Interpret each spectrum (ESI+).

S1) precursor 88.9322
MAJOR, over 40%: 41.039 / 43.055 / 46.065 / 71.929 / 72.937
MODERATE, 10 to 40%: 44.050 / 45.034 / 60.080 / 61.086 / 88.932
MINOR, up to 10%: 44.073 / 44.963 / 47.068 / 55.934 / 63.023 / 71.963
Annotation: Likely iron adduct ion: FeHO2+.

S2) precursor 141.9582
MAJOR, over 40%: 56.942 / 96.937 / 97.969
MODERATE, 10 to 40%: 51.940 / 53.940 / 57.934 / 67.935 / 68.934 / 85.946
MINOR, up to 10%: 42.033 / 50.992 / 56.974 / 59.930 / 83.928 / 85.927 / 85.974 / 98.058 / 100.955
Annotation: Likely inorganic or metal-containing ion.

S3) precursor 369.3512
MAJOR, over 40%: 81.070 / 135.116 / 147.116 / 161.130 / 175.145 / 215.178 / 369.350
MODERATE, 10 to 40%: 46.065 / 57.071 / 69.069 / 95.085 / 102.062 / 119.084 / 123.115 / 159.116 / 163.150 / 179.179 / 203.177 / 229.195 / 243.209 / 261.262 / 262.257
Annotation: Composition C27H45+; not identified further.

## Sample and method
Organism: Homo sapiens
MS platform: 6545 Q-TOF LC/MS
Title: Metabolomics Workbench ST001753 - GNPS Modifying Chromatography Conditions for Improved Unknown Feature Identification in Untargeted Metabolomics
Keywords: GNPS
